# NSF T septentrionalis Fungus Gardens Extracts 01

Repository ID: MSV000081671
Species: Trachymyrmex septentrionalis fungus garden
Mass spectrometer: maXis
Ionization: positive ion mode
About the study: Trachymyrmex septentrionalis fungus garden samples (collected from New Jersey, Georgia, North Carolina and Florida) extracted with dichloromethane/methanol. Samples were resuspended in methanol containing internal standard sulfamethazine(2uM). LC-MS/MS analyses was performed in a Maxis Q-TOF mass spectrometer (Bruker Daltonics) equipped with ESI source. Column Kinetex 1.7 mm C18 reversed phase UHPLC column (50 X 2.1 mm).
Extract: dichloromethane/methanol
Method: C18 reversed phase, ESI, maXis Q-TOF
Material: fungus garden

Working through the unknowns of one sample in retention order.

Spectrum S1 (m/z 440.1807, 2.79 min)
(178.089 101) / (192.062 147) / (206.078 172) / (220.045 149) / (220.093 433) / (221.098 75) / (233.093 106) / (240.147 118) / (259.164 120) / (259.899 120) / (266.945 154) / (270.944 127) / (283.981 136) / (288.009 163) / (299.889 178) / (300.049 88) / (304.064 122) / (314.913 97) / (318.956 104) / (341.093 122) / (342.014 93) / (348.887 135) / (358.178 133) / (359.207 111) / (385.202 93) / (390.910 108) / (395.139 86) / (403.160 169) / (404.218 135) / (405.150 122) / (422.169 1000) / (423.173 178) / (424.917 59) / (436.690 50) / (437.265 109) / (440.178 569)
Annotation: Tentative formulas, best first: C23H26N3O6+ 0.50. Losses from the precursor: H2O to 422.169.

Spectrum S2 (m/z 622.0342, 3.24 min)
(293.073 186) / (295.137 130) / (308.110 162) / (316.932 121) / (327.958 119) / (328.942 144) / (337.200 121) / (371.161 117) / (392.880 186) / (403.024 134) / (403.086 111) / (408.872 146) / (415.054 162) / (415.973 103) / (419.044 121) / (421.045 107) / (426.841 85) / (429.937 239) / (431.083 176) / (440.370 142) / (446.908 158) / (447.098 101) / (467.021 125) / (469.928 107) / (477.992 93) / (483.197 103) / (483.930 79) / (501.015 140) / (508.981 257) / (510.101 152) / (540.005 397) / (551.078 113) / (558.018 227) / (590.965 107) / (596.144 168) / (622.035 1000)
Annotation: Losses from the precursor: CH2O2 + H2O to 558.018.

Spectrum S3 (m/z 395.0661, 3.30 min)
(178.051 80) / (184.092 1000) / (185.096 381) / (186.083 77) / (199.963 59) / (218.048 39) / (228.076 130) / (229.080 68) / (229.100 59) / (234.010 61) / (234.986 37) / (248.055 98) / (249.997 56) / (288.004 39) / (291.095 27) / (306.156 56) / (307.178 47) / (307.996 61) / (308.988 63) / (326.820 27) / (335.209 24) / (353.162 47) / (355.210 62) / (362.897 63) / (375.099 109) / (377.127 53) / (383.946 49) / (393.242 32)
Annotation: Tentative formulas, best first: C15H15N4O7S+ 0.09.

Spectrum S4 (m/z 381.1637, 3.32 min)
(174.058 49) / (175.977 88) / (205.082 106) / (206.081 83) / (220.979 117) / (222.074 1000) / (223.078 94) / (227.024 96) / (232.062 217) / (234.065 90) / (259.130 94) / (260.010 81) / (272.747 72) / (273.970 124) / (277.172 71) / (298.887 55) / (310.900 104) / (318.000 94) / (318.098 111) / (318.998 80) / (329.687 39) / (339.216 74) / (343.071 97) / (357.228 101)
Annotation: Best ion formula, uncertain: C18H25N2O7+. A better scan would help confirm this. Confidence 0.69.
Peak formulas, by exact mass: m/z 205.082 C7H13N2O5+; m/z 206.081 C11H12NO3+; m/z 259.130 C11H19N2O5+; m/z 318.098 C16H16NO6+ (loss of C2H9NO)

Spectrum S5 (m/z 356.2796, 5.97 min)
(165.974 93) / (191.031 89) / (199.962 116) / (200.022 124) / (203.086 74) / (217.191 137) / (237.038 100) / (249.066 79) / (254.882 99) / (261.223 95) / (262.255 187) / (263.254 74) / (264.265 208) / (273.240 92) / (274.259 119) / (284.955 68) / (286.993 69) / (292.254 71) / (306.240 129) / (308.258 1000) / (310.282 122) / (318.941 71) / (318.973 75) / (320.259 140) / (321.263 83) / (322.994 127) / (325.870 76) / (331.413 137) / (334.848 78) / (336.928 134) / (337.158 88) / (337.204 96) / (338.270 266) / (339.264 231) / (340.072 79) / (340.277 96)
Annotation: Composition C20H38NO4+; not identified further.

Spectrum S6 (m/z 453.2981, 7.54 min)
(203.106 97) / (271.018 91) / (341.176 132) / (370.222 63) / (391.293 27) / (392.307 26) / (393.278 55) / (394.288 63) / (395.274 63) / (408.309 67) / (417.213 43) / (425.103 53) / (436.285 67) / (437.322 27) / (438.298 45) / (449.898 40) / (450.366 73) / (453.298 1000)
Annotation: Best ion formula, uncertain: C27H42NaO4+. This ion alone may not settle the call.

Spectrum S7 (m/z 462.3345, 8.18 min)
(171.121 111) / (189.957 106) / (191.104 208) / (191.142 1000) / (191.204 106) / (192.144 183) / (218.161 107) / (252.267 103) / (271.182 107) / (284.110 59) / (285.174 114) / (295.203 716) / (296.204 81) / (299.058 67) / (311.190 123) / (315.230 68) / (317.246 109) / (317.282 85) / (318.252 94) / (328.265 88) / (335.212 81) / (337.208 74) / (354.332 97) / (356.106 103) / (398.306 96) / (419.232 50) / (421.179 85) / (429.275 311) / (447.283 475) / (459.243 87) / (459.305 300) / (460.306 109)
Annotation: Best ion formula, uncertain: C31H44NO2+. A better scan would help confirm this. Some main peaks are unassigned, so the spectrum may be mixed.

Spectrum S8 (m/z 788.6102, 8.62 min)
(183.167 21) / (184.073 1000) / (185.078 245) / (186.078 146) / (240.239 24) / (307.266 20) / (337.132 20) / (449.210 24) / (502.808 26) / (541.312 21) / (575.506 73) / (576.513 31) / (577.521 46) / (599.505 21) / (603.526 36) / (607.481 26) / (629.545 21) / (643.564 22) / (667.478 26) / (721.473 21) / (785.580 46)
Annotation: Best ion formula, uncertain: C44H85NO8P+. The selected precursor is its M+2 isotope peak. Confidence 0.76.

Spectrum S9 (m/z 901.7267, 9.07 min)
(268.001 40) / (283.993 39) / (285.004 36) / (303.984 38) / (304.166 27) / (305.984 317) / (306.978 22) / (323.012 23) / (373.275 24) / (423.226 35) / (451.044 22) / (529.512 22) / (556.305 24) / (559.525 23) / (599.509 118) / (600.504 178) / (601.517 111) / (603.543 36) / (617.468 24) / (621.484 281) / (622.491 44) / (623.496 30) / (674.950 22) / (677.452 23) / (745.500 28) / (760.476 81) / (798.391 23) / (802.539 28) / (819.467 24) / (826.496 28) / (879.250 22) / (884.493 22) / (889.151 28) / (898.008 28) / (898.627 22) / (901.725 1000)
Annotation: Composition C57H98NaO6+; not identified further. This ion alone may not settle the call.

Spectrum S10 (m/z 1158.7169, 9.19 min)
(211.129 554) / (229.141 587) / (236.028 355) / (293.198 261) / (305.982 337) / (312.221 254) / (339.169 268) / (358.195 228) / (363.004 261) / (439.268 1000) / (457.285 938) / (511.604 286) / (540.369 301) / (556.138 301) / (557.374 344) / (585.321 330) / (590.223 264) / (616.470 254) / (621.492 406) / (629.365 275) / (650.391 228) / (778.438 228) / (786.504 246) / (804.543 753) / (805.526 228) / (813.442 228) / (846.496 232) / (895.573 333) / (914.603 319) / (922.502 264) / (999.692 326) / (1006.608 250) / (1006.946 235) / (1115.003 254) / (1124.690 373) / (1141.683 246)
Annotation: Best ion formula, uncertain: C60H104NO20+. This ion alone may not settle the call.

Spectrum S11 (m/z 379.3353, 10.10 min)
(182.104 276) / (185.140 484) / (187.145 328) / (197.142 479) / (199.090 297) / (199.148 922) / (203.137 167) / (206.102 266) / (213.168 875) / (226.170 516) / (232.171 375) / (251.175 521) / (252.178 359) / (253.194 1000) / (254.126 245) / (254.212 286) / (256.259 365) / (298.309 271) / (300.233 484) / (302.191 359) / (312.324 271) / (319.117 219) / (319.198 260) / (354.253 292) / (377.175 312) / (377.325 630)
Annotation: Best ion formula, uncertain: C28H43+. Some main peaks are unassigned, so the spectrum may be mixed.

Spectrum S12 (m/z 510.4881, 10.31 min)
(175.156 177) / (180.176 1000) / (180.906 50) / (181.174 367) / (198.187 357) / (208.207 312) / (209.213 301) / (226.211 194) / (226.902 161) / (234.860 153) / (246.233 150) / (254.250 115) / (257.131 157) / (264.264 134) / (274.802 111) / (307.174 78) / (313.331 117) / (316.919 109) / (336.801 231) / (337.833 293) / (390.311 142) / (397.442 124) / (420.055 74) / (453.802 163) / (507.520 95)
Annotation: Best ion formula, uncertain: C32H64NO3+. Some main peaks are unassigned, so the spectrum may be mixed.

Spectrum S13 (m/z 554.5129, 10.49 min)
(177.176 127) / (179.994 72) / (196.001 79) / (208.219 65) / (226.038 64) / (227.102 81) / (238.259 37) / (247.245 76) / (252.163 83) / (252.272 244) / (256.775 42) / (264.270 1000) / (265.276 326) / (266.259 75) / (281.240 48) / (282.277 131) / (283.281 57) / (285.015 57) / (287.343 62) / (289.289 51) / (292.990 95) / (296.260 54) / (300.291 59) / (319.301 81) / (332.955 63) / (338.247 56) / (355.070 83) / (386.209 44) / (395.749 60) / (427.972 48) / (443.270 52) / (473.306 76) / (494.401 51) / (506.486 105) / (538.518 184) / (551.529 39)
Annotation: Composition C34H68NO4+; not identified further.

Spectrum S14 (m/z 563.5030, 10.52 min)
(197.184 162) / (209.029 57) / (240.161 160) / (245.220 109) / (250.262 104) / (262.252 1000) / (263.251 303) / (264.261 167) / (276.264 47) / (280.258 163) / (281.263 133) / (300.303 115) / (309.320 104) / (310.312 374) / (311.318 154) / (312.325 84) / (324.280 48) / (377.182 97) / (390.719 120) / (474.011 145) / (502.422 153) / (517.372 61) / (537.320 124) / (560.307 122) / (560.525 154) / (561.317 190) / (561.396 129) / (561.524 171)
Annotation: Best ion formula, uncertain: C36H67O4+. This ion alone may not settle the call. Some main peaks are unassigned, so the spectrum may be mixed.

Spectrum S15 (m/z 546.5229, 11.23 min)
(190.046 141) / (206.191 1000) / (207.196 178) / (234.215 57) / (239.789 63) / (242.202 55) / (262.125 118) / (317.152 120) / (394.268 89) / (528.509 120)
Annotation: Tentative formulas, best first: C36H68NO2+ 0.81.
